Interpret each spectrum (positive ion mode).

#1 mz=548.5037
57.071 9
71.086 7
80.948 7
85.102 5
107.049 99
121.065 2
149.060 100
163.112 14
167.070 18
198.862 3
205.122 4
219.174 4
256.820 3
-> Assigned ions: 167.070 C9H11O3+, 163.112 C11H15O+, 149.060 C9H9O2+, 107.049 C7H7O+, 71.086 C5H11+, 57.071 C4H9+. [M+NH4]+ of C35H62O3; probably Irganox 1076, CCCCCCCCCCCCCCCCCCOC(=O)CCc1cc(C(C)(C)C)c(O)c(C(C)(C)C)c1 or a near isomer. Class: Fatty Acyls. Retention 32.6 min.
Chance of each structure for C35H62O3 [M+NH4]+: Irganox 1076, CCCCCCCCCCCCCCCCCCOC(=O)CCc1cc(C(C)(C)C)c(O)c(C(C)(C)C)c1: 83%; not listed: 17%

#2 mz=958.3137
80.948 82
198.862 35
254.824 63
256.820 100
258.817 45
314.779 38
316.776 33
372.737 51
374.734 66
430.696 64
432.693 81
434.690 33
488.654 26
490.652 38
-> Unknown. Retention 32.4 min.

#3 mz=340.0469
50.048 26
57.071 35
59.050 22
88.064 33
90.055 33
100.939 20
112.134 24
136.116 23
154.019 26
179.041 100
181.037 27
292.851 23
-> Low-mass fragments fit 90.055 C3H8NO2+, 59.050 C3H7O+. Retention 32.4 min.

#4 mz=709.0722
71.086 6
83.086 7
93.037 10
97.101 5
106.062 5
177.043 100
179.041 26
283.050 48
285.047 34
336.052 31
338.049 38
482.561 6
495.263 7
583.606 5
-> Low-mass fragments fit 97.101 C7H13+, 83.086 C6H11+, 71.086 C5H11+. Retention 32.4 min.

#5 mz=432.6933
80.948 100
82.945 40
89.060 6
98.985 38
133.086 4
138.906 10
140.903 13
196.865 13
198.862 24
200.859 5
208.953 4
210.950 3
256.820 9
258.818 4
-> Reads as inorganic or metal-containing ion. Retention 32.4 min.

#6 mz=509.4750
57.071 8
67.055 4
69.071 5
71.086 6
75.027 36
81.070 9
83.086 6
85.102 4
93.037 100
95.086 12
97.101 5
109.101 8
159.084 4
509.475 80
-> Low-mass fragments fit 109.101 C8H13+, 97.101 C7H13+, 95.086 C7H11+, 83.086 C6H11+, 81.070 C6H9+. Tentative formulas, best first: C33H65OS+ (74% of fragment height). Retention 32.5 min.

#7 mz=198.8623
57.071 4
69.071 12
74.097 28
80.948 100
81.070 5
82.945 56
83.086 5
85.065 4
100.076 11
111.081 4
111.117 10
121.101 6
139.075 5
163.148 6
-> No annotation. Retention 32.5 min.

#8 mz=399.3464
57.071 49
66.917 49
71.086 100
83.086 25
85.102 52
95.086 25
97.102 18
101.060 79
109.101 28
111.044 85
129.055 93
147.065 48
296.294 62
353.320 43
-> C24H47O4+; most likely C24H46O4 as [M+H]+. No structure assigned. Class: Fatty Acyls. Retention 32.3 min.
Chance of each structure for C24H46O4 [M+H]+: bis(7-methyloctyl) hexanedioate, CC(C)CCCCCCOC(=O)CCCCC(=O)OCCCCCCC(C)C: 16%; dinonyl hexanedioate, CCCCCCCCCOC(=O)CCCCC(=O)OCCCCCCCCC: 3%; not listed: 81%

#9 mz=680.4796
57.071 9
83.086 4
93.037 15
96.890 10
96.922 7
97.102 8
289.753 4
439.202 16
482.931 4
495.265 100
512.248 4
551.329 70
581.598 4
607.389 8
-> Tentative composition C42H67NO4P+. This ion alone may not settle the call. Retention 32.5 min.

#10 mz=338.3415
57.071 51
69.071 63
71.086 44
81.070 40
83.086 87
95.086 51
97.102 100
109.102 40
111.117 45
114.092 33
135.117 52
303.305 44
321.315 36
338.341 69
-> Precursor loses H2O + NH3 to 303.305. Likely the lipid FA 22:1 amide (C22H43NO, [M+H]+). Retention 32.5 min.

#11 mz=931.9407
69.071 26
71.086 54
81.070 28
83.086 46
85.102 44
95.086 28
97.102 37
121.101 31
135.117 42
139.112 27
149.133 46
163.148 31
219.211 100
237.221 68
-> Low-mass fragments fit 163.148 C12H19+, 149.133 C11H17+, 135.117 C10H15+, 121.101 C9H13+, 97.102 C7H13+, 85.102 C6H13+, 83.086 C6H11+, 71.086 C5H11+. Retention 32.4 min.

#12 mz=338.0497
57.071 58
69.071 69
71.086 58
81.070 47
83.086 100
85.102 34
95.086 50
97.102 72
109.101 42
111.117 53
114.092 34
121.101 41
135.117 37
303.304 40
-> Low-mass fragments fit 111.117 C8H15+, 109.101 C8H13+, 97.102 C7H13+, 95.086 C7H11+, 83.086 C6H11+, 81.070 C6H9+, 71.086 C5H11+, 69.071 C5H9+. Tentative formulas, best first: C17H15Cl2FNO+ (78% of fragment height). Retention 32.4 min.

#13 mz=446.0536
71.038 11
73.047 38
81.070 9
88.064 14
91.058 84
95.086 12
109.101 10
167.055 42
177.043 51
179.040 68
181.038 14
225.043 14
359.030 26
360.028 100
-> Low-mass fragments fit 109.101 C8H13+, 95.086 C7H11+, 81.070 C6H9+. Retention 32.5 min.

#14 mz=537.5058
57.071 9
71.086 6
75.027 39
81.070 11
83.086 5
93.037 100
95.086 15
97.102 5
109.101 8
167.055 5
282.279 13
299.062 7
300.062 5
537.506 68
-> Low-mass fragments fit 109.101 C8H13+, 97.102 C7H13+, 95.086 C7H11+, 83.086 C6H11+, 81.070 C6H9+. Tentative formulas, best first: C35H69OS+ (64% of fragment height). Retention 32.3 min.

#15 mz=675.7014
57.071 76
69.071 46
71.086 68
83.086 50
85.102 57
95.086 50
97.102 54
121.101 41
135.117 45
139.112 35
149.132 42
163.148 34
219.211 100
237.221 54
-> Low-mass fragments fit 135.117 C10H15+, 121.101 C9H13+, 97.102 C7H13+, 95.086 C7H11+, 85.102 C6H13+, 83.086 C6H11+, 71.086 C5H11+, 69.071 C5H9+. Retention 32.4 min.

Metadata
Study organism: Bathymodiolus antarcticus|1684310
MS platform: Q Exactive
Preparation in this study: Gill filament tissue extracts analysed by UPLC-MS/MS on a Q Exactive.
Sample: material: gill filament
Project: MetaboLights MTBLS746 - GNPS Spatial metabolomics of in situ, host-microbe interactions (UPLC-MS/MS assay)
